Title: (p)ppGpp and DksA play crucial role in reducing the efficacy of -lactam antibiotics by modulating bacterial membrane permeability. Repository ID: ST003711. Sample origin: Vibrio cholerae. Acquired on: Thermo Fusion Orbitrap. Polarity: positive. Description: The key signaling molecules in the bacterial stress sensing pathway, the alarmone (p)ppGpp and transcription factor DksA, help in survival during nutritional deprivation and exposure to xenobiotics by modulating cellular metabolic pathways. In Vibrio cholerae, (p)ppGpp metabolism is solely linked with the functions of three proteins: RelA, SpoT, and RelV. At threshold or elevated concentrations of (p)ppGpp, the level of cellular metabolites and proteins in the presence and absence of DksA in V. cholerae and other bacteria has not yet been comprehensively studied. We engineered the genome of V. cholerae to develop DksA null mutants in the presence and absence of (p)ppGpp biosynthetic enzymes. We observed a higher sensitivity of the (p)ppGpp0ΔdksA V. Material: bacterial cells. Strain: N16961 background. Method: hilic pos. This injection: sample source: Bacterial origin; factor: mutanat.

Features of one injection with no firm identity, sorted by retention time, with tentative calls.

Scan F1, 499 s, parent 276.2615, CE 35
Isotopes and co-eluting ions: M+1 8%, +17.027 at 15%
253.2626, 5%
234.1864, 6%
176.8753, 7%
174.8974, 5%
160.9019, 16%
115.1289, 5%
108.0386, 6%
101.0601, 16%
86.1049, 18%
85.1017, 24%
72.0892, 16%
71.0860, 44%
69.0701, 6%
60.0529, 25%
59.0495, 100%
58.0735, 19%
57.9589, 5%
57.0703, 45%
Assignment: Ion C16H35O3+, likely [M+H]+ of C16H34O3; structure open. The selected precursor is its M+1 isotope peak. Estimated probability 0.92.

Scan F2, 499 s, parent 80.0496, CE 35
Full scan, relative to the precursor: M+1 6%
80.0500, 100% <C5H6N+ precursor>
70.6169, 2%
68.2423, 2%
65.5405, 2%
53.0390, 8% <C4H5+ (HCN lost)>
51.1630, 2%
Assignment: Composition C5H6N+; not identified further. This scan alone may not settle the call. Estimated probability 0.96.

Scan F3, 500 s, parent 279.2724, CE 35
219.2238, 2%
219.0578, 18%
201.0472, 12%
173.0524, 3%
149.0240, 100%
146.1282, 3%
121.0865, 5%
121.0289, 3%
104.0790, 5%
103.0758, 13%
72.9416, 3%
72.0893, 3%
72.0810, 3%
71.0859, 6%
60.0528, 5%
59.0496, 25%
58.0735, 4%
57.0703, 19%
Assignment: Composition C15H36NO3+; not identified further. The selected precursor is its M+1 isotope peak. The spectrum may be mixed.

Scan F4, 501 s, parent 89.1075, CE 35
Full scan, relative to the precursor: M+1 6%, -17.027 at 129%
72.0813, 100% <C4H10N+ (NH3 lost)>
Assignment: Ion C4H13N2+, likely [M+H]+ of C4H12N2; structure open. Likely class: Organonitrogen compounds. This scan alone may not settle the call. Estimated probability 0.78.
Chance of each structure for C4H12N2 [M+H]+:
Putrescine, NCCCCN: 0.33
1,1-Dimethylethylenediamine, CN(C)CCN: 0.05
N-Ethylethylenediamine, CCNCCN: 0.03
not listed: 0.59

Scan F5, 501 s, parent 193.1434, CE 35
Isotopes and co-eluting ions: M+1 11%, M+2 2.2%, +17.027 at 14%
164.9928, 3%
147.6802, 4%
132.6909, 4%
108.1958, 4%
90.4635, 4%
76.3384, 4%
73.4679, 4%
69.2063, 4%
64.9099, 4%
59.0496, 100% <C3H7O+>
50.0813, 4%
Assignment: Composition C9H21O4+; not identified further. Estimated probability 0.97.

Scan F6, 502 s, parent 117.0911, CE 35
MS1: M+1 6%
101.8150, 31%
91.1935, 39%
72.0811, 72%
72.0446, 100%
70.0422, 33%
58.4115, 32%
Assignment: Composition C6H13O2+; not identified further. Possibly formed in the source. Some main peaks are unassigned, so the spectrum may be mixed.

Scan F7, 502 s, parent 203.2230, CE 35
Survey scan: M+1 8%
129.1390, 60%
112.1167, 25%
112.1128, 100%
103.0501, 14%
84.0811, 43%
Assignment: Ion C10H27N4+, likely [M+H]+ of C10H26N4; structure open. Some main peaks are unassigned, so the spectrum may be mixed.

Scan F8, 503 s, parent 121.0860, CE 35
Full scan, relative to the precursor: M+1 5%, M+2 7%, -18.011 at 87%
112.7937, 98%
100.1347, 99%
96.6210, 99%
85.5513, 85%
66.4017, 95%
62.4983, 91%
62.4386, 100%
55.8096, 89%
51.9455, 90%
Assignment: Tentative composition C5H13O3+. This scan alone may not settle the call. Some main peaks are unassigned, so the spectrum may be mixed.
